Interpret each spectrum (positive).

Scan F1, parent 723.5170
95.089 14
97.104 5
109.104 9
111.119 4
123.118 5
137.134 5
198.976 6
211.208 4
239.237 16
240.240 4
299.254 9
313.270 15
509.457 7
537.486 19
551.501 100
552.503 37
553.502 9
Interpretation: Tentative composition C38H76O10P+. tR 569 s.
Fragment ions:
  m/z 537.486 C34H65O4+
  m/z 509.457 C32H61O4+
  m/z 239.237 C16H31O+
  m/z 137.134 C10H17+
  m/z 123.118 C9H15+

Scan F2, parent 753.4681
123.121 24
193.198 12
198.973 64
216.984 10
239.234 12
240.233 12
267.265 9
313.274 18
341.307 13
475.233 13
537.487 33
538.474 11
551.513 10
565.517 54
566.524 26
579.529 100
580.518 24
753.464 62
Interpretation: No confident match or formula. tR 515 s.

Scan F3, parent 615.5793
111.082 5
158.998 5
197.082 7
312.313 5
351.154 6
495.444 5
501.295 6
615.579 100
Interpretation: The ion is C38H76N2NaO2+. Another ion of the same compound would help confirm this. tR 575 s.

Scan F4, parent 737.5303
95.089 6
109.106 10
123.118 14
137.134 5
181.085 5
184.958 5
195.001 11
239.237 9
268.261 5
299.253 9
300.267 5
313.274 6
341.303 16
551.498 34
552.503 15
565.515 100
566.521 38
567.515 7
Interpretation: Tentative composition C39H78O10P+. tR 571 s.
Fragment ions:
  m/z 341.303 C21H41O3+
  m/z 313.274 C19H37O3+
  m/z 239.237 C16H31O+
  m/z 123.118 C9H15+

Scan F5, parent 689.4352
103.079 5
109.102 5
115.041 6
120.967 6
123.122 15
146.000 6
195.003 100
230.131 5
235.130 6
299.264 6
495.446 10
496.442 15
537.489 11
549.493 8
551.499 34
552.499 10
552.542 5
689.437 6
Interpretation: Tentative composition C34H67NaO10P+. tR 488 s.
Fragment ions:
  m/z 689.437 precursor
  m/z 537.489 C32H66NaO4+
  m/z 495.446 C31H59O4+
  m/z 235.130 C12H20NaO3+
  m/z 195.003 C3H9NaO6P+
  m/z 120.967 C2H2O4P+
  m/z 115.041 C5H7O3+
  m/z 109.102 C8H13+

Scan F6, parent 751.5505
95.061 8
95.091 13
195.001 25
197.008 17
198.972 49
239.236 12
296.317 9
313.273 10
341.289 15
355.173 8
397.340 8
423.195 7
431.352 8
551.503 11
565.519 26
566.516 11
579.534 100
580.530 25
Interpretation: C40H80O10P+; most likely C40H79O10P as [M+H]+. No structure assigned. Confidence 0.74. tR 481 s.
Fragment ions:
  m/z 579.534 C37H71O4+
  m/z 565.519 C36H69O4+
  m/z 551.503 C35H67O4+
  m/z 313.273 C19H37O3+
  m/z 239.236 C16H31O+
  m/z 197.008 C8H5O6+

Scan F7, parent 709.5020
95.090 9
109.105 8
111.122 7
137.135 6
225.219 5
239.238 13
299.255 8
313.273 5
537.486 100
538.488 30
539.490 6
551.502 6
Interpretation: Tentative composition C37H74O10P+. This scan alone may not settle the call. Confidence 0.73. tR 531 s.
Fragment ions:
  m/z 551.502 C35H67O4+
  m/z 537.486 C34H65O4+
  m/z 313.273 C19H37O3+
  m/z 239.238 C16H31O+

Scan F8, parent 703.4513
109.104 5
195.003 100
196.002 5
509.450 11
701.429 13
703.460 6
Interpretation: Tentative composition C35H69NaO10P+. tR 552 s.
Fragment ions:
  m/z 703.460 precursor
  m/z 195.003 C3H9NaO6P+

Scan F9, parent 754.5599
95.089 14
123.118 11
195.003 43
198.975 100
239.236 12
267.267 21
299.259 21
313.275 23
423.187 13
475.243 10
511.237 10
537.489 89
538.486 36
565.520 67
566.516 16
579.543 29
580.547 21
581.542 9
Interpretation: Tentative composition C39H81NO10P+. Another ion of the same compound would help confirm this. Confidence 0.65. tR 544 s.
Fragment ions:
  m/z 566.516 C35H68NO4+
  m/z 565.520 C36H69O4+
  m/z 538.486 C33H64NO4+
  m/z 537.489 C34H65O4+
  m/z 313.275 C19H37O3+
  m/z 299.259 C18H35O3+
  m/z 267.267 C18H35O+
  m/z 239.236 C16H31O+
  m/z 123.118 C9H15+

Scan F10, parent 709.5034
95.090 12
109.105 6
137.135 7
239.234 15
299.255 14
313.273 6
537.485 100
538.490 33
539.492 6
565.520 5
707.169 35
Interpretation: Tentative composition C37H74O10P+. This scan alone may not settle the call. tR 519 s.

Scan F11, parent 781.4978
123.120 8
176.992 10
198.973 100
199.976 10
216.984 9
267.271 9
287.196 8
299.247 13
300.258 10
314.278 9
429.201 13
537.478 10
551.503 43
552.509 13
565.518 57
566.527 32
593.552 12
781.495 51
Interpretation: Unknown. tR 570 s.

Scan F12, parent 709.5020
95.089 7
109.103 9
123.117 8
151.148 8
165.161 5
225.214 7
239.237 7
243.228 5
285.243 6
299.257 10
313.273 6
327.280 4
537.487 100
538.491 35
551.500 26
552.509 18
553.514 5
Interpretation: C37H74O10P+; most likely C37H73O10P as [M+H]+. No structure assigned. Likely class: Glycerophospholipids. This scan alone may not settle the call. Confidence 0.91. tR 479 s.
Fragment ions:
  m/z 537.487 C34H65O4+
  m/z 313.273 C19H37O3+
  m/z 299.257 C18H35O3+
  m/z 285.243 C17H33O3+
  m/z 239.237 C16H31O+
  m/z 151.148 C11H19+
  m/z 123.117 C9H15+

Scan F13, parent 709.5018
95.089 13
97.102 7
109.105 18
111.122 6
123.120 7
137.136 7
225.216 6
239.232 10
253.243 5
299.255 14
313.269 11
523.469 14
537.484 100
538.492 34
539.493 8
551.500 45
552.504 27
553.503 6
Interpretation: Tentative composition C37H74O10P+. This scan alone may not settle the call. Confidence 0.73. tR 477 s.
Fragment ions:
  m/z 97.102 C7H13+

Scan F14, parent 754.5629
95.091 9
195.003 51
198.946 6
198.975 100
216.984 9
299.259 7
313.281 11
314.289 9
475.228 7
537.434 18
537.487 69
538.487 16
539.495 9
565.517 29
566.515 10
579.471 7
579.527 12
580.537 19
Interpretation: Tentative composition C39H81NO10P+. This scan alone may not settle the call. tR 576 s.

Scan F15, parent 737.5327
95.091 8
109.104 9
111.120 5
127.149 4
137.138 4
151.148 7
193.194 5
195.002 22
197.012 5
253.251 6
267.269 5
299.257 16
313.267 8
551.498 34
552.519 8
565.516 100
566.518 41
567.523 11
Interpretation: Tentative composition C39H78O10P+. tR 538 s.
Fragment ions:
  m/z 299.257 C18H35O3+
  m/z 267.269 C18H35O+
  m/z 253.251 C17H33O+
  m/z 193.194 C14H25+
  m/z 151.148 C11H19+
  m/z 127.149 C9H19+

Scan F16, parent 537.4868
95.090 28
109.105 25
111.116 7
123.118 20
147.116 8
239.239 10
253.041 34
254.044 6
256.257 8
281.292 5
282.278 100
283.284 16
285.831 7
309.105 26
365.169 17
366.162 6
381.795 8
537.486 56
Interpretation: Fragments with one fitting formula: 123.118 C9H15+, 111.116 C8H15+. tR 553 s.

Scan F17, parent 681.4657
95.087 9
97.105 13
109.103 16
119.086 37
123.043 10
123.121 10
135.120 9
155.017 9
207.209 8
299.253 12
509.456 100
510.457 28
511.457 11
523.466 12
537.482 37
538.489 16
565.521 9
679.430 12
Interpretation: C35H70O10P+; most likely C35H69O10P as [M+H]+. No structure assigned. Likely class: Glycerophospholipids. Confidence 0.74. tR 560 s.
Fragment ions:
  m/z 509.456 C32H61O4+
  m/z 119.086 C9H11+

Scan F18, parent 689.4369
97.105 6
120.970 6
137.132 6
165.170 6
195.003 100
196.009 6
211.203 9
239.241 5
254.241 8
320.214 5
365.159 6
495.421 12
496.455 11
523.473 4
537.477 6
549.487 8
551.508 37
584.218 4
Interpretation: C34H67NaO10P+; most likely C34H67O10P as [M+Na]+. No structure assigned. Confidence 0.83. tR 486 s.
Fragment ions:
  m/z 549.487 C33H66NaO4+
  m/z 195.003 C3H9NaO6P+
  m/z 137.132 C10H17+
  m/z 120.970 C2H2O4P+

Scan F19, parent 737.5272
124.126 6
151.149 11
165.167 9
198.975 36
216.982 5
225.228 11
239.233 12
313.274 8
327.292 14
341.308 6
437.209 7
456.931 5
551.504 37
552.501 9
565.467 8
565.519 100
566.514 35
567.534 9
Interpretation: C39H78O10P+; most likely C39H77O10P as [M+H]+. No structure assigned. Confidence 0.74. tR 466 s.
Fragment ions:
  m/z 567.534 C36H71O4+
  m/z 565.519 C36H69O4+
  m/z 551.504 C35H67O4+
  m/z 341.308 C21H41O3+
  m/z 327.292 C20H39O3+
  m/z 313.274 C19H37O3+
  m/z 151.149 C11H19+

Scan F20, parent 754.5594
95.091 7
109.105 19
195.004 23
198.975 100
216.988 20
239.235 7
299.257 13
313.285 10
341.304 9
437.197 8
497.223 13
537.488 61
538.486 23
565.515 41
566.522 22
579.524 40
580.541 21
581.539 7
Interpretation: Tentative composition C39H81NO10P+. This scan alone may not settle the call. Confidence 0.74. tR 527 s.
Fragment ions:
  m/z 538.486 C33H64NO4+
  m/z 537.488 C34H65O4+
  m/z 341.304 C21H41O3+
  m/z 299.257 C18H35O3+
  m/z 216.988 C7H6O6P+

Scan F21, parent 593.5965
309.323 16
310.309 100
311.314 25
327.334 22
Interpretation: Tentatively CCCCCCCCCCCCCCCCCC(=O)NCCNC(=O)CCCCCCCCCCCCCCCCC or a related isomer (C38H76N2O2, [M+H]+). This scan alone may not settle the call. Confidence 0.61. tR 575 s.
Fragment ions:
  m/z 310.309 C20H40NO+
Ranked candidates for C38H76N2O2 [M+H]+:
  CCCCCCCCCCCCCCCCCC(=O)NCCNC(=O)CCCCCCCCCCCCCCCCC: 61%
  N-(2-aminoethyl)-N-octadecanoyloctadecanamide, CCCCCCCCCCCCCCCCCC(=O)N(CCN)C(=O)CCCCCCCCCCCCCCCCC: 4%
  none of these: 35%

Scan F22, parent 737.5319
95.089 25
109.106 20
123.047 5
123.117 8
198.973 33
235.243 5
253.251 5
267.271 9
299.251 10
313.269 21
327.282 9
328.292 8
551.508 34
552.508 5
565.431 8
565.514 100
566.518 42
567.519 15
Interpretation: C39H78O10P+; most likely C39H77O10P as [M+H]+. No structure assigned. Likely class: Glycerophospholipids. Confidence 0.75. tR 465 s.
Fragment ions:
  m/z 551.508 C35H67O4+
  m/z 267.271 C18H35O+
  m/z 253.251 C17H33O+
  m/z 235.243 C17H31+
  m/z 123.117 C9H15+

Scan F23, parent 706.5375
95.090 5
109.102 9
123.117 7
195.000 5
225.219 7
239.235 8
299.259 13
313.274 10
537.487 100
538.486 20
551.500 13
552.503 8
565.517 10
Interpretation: C38H77NO8P+; most likely C38H76NO8P as [M+H]+. No structure assigned. Confidence 0.92. tR 516 s.
Fragment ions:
  m/z 565.517 C36H69O4+
  m/z 552.503 C34H66NO4+
  m/z 538.486 C33H64NO4+
  m/z 537.487 C34H65O4+
  m/z 313.274 C19H37O3+
  m/z 299.259 C18H35O3+
  m/z 123.117 C9H15+
  m/z 109.102 C8H13+
Ranked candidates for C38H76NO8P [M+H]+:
  PE-NMe2(16:0/15:0), CCCCCCCCCCCCCCCC(=O)OCC(COP(=O)(O)OCCN(C)C)OC(=O)CCCCCCCCCCCCCC: 7%
  PE-NMe2(15:0/16:0), CCCCCCCCCCCCCCCC(=O)OC(COC(=O)CCCCCCCCCCCCCC)COP(=O)(O)OCCN(C)C: 5%
  CCCCCCCCCCCCCCCC(=O)OC(COC(=O)CCCCCCCCCCCCCC)COP(=O)(O)OCCCCN: 3%
  none of these: 85%

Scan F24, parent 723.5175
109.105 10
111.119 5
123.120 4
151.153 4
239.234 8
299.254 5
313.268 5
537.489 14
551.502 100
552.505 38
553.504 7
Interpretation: C38H76O10P+; most likely C38H75O10P as [M+H]+. No structure assigned. This scan alone may not settle the call. Confidence 0.85. tR 505 s.
Fragment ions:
  m/z 537.489 C34H65O4+

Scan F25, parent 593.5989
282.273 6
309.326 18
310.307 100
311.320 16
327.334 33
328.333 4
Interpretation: Tentative composition C38H77N2O2+. This scan alone may not settle the call. Much of the strong signal is not assigned to this ion. tR 573 s.

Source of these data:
Acquired on: maXis
Run type: blank
Data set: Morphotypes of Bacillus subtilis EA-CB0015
